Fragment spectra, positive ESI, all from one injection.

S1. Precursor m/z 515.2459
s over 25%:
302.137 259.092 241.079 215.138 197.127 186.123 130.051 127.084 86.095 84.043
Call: Peaks explained: 186.123 C8H16N3O2+, 86.095 C5H12N+. Best ion formula, uncertain: C21H35N6O9+. Estimated probability 0.53. RT 106 s.

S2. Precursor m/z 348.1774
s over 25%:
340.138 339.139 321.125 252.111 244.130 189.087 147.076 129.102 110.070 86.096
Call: Best ion formula, uncertain: C14H26N3O7+. A better scan would help confirm this. RT 108 s.

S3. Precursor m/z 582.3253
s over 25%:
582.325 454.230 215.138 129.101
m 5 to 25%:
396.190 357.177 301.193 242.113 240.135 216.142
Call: Ion C26H44N7O8+, likely [M+H]+ of C26H43N7O8; structure open. Estimated probability 0.76. RT 108 s.
Structure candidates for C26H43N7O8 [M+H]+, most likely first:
- CC(C)C(NC(=O)C1CCCN1C(=O)C(CCCCN)NC(=O)C(CCC(N)=O)NC(=O)C1CCC(=O)N1)C(=O)O (in silico), p=0.14
- other, p=0.86

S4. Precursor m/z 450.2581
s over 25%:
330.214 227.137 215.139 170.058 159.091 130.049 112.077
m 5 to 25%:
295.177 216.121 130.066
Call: By mass alone: 159.091 C10H11N2+. Possible markers: 159.091 (tryptophan immonium). Formula: undetermined. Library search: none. RT 109 s.

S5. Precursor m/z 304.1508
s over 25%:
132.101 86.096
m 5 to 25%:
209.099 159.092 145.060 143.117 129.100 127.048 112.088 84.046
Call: Assigned ions: 159.092 C10H11N2+, 143.117 C7H15N2O+, 132.101 C6H14NO2+, 86.096 C5H12N+. Best ion formula, uncertain: C12H22N3O6+. Estimated probability 0.53. RT 109 s.
Structure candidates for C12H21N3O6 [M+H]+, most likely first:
- Asp-Gly-Ile, CCC(C)C(NC(=O)CNC(=O)C(N)CC(=O)O)C(=O)O, p=0.19
- Asp-Gly-Leu, CC(C)CC(NC(=O)CNC(=O)C(N)CC(=O)O)C(=O)O, p=0.09
- Gly-Asp-Ile, CCC(C)C(NC(=O)C(CC(=O)O)NC(=O)CN)C(=O)O, p=0.05
- other, p=0.67

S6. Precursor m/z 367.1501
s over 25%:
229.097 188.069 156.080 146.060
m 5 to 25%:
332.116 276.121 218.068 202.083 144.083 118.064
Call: The ion is C17H23N2O7+. A better scan would help confirm this. RT 110 s.

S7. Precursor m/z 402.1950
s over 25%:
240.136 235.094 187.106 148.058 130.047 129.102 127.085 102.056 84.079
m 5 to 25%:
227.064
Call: Formula: undetermined. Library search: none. RT 111 s.

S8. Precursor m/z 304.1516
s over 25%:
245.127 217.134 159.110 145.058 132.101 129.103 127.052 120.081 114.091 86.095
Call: The ion is C12H22N3O6+. A better scan would help confirm this. RT 111 s.

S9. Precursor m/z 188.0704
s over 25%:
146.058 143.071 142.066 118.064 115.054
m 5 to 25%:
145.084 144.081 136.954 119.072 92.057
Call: Precursor loses CO2 to 144.081. Fragment formulas: 144.081 C10H10N+, 115.054 C9H7+. The ion is C11H10NO2+. Some main peaks are unassigned, so the spectrum may be mixed. RT 113 s.

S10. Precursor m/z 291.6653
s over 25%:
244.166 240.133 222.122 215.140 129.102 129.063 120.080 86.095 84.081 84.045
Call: By mass alone: 84.081 C5H10N+, 84.045 C4H6NO+. Possible markers: 84.081 (lysine or pipecolate immonium), 84.045 (glutamate or glutamine fragment). Formula: undetermined. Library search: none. RT 114 s.

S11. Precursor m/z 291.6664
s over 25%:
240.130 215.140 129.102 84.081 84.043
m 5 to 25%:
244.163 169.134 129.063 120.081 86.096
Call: By mass alone: 86.096 C5H12N+, 84.081 C5H10N+. Possible markers: 86.096 (leucine or isoleucine immonium), 84.081 (lysine or pipecolate immonium). Formula: undetermined. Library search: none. RT 115 s.

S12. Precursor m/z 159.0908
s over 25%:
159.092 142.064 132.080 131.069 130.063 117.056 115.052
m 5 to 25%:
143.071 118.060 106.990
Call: Precursor loses NH3 to 142.064, HCN to 132.080. The ion is C10H11N2+. A better scan would help confirm this. RT 117 s.

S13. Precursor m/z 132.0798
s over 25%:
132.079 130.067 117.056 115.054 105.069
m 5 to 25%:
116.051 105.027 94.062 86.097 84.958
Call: Precursor loses NH3 to 115.054, HCN to 105.069. By mass alone: 115.054 C9H7+, 105.069 C8H9+. Formula: undetermined. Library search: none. RT 118 s.

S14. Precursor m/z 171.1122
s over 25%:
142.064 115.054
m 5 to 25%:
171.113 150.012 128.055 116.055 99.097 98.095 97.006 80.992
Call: Best ion formula, uncertain: C8H15N2O2+. Some main peaks are unassigned, so the spectrum may be mixed. RT 118 s.

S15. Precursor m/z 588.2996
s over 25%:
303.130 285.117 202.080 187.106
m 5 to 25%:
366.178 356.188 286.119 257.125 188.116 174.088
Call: Best ion formula, uncertain: C24H42N7O10+. A better scan would help confirm this. Estimated probability 0.67. RT 119 s.

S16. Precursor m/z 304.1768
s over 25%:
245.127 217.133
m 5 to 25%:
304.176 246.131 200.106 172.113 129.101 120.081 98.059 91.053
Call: Peaks explained: 217.133 C13H17N2O+, 172.113 C12H14N+, 129.101 C6H13N2O+, 120.081 C8H10N+, 91.053 C7H7+. Likely N=C(N)NCCCC1NC(=O)C(Cc2ccccc2)NC1=O or a close isomer (C15H21N5O2, [M+H]+). Likely class: Carboxylic acids and derivatives. Estimated probability 0.73. RT 120 s.
Structure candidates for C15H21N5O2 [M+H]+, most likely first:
- N=C(N)NCCCC1NC(=O)C(Cc2ccccc2)NC1=O, p=0.73
- other, p=0.27

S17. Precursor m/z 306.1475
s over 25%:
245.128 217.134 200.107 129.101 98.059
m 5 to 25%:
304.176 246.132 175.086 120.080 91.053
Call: Best ion formula, uncertain: C12H24N3O4S+. A better scan would help confirm this. RT 121 s.

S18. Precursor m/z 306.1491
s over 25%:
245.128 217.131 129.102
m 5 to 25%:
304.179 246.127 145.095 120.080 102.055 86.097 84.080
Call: Ion C12H24N3O4S+, likely [M+H]+ of C12H23N3O4S; structure open. A better scan would help confirm this. Estimated probability 0.74. RT 124 s.
Structure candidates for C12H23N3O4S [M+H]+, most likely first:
- Gly-Val-Met, CSCCC(NC(=O)C(NC(=O)CN)C(C)C)C(=O)O, p=0.12
- Val-Gly-Met, CSCCC(NC(=O)CNC(=O)C(N)C(C)C)C(=O)O, p=0.09
- other, p=0.79

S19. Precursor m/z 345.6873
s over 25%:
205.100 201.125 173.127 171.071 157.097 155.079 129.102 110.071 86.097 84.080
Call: By mass alone: 129.102 C6H13N2O+, 86.097 C5H12N+, 84.080 C5H10N+. Possible markers: 86.097 (leucine or isoleucine immonium), 84.080 (lysine or pipecolate immonium). Formula: undetermined. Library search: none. RT 125 s.

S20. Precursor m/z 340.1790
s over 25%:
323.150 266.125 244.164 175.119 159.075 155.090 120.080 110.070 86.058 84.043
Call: Best ion formula, uncertain: C18H22N5O2+. A better scan would help confirm this. RT 127 s.

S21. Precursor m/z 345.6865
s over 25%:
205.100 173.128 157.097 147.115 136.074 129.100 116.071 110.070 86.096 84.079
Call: By mass alone: 116.071 C5H10NO2+, 110.070 C5H8N3+, 86.096 C5H12N+. Possible markers: 110.070 (histidine immonium), 86.096 (leucine or isoleucine immonium). Formula: undetermined. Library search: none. RT 128 s.

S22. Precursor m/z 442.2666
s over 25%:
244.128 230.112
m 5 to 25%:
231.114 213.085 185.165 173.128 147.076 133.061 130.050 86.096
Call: Ion C20H36N5O6+, likely [M+H]+ of C20H35N5O6; structure open. RT 129 s.

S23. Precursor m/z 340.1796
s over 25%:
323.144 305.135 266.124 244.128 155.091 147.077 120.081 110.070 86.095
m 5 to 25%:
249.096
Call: By mass alone: 120.081 C8H10N+, 110.070 C5H8N3+, 86.095 C5H12N+. Possible markers: 120.081 (phenylalanine immonium), 110.070 (histidine immonium), 86.095 (leucine or isoleucine immonium). Formula: undetermined. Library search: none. RT 130 s.

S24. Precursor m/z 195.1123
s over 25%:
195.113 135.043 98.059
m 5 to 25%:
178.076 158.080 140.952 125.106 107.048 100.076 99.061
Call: The ion is C10H15N2O2+. A better scan would help confirm this. RT 130 s.

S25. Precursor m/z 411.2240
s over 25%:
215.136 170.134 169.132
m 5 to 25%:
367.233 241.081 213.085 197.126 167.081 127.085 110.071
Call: Precursor loses CO2 to 367.233. Best ion formula, uncertain: C19H31N4O6+. A better scan would help confirm this. Some main peaks are unassigned, so the spectrum may be mixed. RT 176 s.

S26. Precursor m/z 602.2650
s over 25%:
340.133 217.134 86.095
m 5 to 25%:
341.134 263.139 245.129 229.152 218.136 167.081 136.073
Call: Ion C29H40N5O7S+, likely [M+H]+ of C29H39N5O7S; structure open. A better scan would help confirm this. Estimated probability 0.87. RT 190 s.
Structure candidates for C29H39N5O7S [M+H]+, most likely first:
- CSCCC(NC(=O)C1CCC(=O)N1)C(=O)N1CCCC1C(=O)NC(Cc1ccccc1)C(=O)N1CCCC1C(=O)O (in silico), p=0.18
- other, p=0.82

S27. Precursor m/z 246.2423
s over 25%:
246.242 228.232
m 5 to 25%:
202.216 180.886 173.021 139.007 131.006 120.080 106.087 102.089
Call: Precursor loses H2O to 228.232. Best ion formula, uncertain: C14H32NO2+. RT 217 s.

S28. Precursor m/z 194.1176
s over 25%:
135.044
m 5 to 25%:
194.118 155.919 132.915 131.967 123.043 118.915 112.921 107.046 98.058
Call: Precursor loses C3H9N to 135.044. The ion is C11H16NO2+. A better scan would help confirm this. Estimated probability 0.97. RT 238 s.

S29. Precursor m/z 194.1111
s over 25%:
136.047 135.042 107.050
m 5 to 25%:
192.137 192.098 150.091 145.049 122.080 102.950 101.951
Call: Formula: undetermined. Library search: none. RT 241 s.

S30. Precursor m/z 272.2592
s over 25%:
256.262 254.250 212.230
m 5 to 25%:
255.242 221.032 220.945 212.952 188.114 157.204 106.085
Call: Precursor loses H2O to 254.250. By mass alone: 106.085 C4H12NO2+. Formula: undetermined. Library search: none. RT 270 s.

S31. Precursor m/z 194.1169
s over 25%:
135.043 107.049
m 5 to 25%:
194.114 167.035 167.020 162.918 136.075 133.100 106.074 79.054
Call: Precursor loses C3H9N to 135.043. The ion is C11H16NO2+. A better scan would help confirm this. RT 280 s.

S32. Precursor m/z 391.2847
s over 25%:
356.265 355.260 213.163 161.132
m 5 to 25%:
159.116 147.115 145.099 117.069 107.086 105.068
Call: The ion is C24H39O4+. A better scan would help confirm this. RT 288 s.

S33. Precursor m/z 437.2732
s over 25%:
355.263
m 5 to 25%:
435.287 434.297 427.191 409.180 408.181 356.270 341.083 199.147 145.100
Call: Best ion formula, uncertain: C25H41O4S+. A better scan would help confirm this. Estimated probability 0.75. RT 292 s.

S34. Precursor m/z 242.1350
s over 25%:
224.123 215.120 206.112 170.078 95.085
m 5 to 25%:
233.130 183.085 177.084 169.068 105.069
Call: Formula: undetermined. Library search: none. RT 294 s.

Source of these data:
Sample origin: Cutibacterium acnes
MS platform: maXis
Preparation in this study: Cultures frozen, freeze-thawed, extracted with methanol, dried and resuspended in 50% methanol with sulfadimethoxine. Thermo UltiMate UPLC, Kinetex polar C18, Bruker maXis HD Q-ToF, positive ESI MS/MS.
Material: bacterial culture
Medium: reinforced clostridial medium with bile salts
Time: 72 h anaerobic incubation
Strain: Propionibacterium acnes HL067PA1
Method: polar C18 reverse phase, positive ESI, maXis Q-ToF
Extract: methanol
Data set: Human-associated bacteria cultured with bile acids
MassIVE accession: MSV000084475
